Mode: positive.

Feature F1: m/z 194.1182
107.049 22 C7H7O+ (C4H9NO lost)
111.968 3
135.044 100 C8H7O2+ (C3H9N lost)
194.118 14 C11H16NO2+ precursor
-> Best ion formula, uncertain: C11H16NO2+. Confidence 0.52. Eluted at 36 s.
Ranked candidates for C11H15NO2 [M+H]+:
  1,3-Benzodioxolylbutanamine, CCC(N)Cc1ccc2c(c1)OCO2 (15%)
  not listed (85%)

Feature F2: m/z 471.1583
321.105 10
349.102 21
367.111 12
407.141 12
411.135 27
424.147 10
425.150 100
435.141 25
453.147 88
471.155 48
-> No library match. Formula: undetermined. Neutral losses: H2O to 453.147, CH2O2 + H2O to 407.141. Eluted at 267 s.

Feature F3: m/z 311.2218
105.069 42 C8H9+
107.085 57 C8H11+
119.085 42 C9H11+
121.101 63 C9H13+
159.117 53 C12H15+
161.131 100
175.148 43 C13H19+
177.164 29 C13H21+
201.165 84
219.174 28 C15H23O+ (C3H8O3 lost)
-> Ion formula C18H31O4+; adduct and structure open. Confidence 0.99. Eluted at 269 s.

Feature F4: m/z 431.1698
255.066 17 C15H11O4+
281.082 8
295.096 17 C18H15O4+
313.108 38 C18H17O5+
335.128 8 C21H19O4+ (C2H8O4 lost)
337.107 16 C20H17O5+ (C3H10O3 lost)
339.123 100 C20H19O5+ (C3H8O3 lost)
353.140 13
357.134 16 C20H21O6+ (C3H6O2 lost)
395.150 18 C23H23O6+ (2 H2O lost)
-> Ion C23H27O8+, likely [M+H]+ of C23H26O8; structure open. Confidence 0.79. Eluted at 297 s.

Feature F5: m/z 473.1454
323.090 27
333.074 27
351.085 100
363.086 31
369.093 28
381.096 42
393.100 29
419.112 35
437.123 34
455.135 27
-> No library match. Tentative formulas, best first: C21H27N2NaO7P+, score 0.25. Neutral losses: H2O to 455.135, 2 H2O to 437.123, 3 H2O to 419.112. Eluted at 350 s.

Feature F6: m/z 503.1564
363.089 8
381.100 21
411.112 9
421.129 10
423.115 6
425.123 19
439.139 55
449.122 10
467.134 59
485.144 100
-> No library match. Tentative formulas, best first: C26H23N4O7+, score 0.38. Neutral losses: 2 H2O to 467.134, CH2O2 + H2O to 439.139. Eluted at 353 s.

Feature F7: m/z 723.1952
618.149 25
635.178 17 C35H23N8O5+ (C3H4O3 lost)
636.161 27 C35H22N7O6+ (C3H5NO2 lost)
677.191 15 C37H25N8O6+ (CH2O2 lost)
682.154 7
695.196 6
705.184 100 C38H25N8O7+ (H2O lost)
-> Best ion formula, uncertain: C38H27N8O8+. Confidence 0.57. Eluted at 384 s.
Ranked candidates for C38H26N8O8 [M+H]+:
  O=c1[nH]c2ccccc2c(=O)[nH]c2cc3[nH]c(=O)c4ccccc4[nH]c(=O)c(=O)[nH]c4ccccc4c(=O)[nH]c3cc2[nH]c(=O)c2ccccc2[nH]c1=O (46%)
  not listed (54%)

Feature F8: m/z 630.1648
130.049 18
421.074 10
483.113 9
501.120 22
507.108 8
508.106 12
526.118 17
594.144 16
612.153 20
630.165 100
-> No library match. Formula: undetermined. Neutral losses: H2O to 612.153, 2 H2O to 594.144. Fragments with one fitting formula: 130.049 C5H8NO3+. Eluted at 417 s.

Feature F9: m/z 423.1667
189.029 23 C9H5N2O3+
257.127 42 C15H17N2O2+
379.131 2
387.118 2
423.167 100 C22H23N4O5+ precursor
-> Best ion formula, uncertain: C22H23N4O5+. Confidence 0.51. Eluted at 449 s.

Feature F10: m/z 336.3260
109.101 60 C8H13+
121.101 40 C9H13+
123.117 52 C9H15+
133.101 38 C10H13+
135.116 57 C10H15+
147.117 34 C11H15+
161.133 31 C12H17+
175.147 33 C13H19+
301.289 86 C22H37+ (H2O + NH3 lost)
319.300 100 C22H39O+ (NH3 lost)
-> Ion C22H42NO+, likely [M+H]+ of C22H41NO; structure open. Confidence 0.84. Eluted at 638 s.

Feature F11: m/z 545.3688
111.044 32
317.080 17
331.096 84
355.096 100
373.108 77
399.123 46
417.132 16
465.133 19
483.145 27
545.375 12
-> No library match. Formula: undetermined. Fragments with one fitting formula: 111.044 C6H7O2+. Eluted at 688 s.

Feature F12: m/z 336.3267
109.101 53 C8H13+
121.102 28 C9H13+
123.116 32 C9H15+
133.101 27 C10H13+
135.117 33 C10H15+
137.133 22 C10H17+
149.132 24 C11H17+
301.288 38 C22H37+ (H2O + NH3 lost)
319.300 100 C22H39O+ (NH3 lost)
336.328 21 C22H42NO+ precursor
-> A weak lead: FA 22:2 amide, C22H41NO, [M+H]+. Confidence 0.82. Eluted at 747 s.

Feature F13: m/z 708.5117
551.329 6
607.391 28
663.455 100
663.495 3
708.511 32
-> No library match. Tentative formulas, best first: C44H71NO4P+, score 0.15. Neutral losses: C2H7N to 663.455. Eluted at 768 s.

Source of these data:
Organism: Streptomyces sp. MBT84
Instrument: Shimadzu 9030 QTOF mass spectrometer
Run details: medium: minimal medium agar with 1% glycerol, 0.5% mannitol, 25 mM TES; time: 5 days; material: agar culture extract; dose: 100 µM; treatment: catechol
Dataset: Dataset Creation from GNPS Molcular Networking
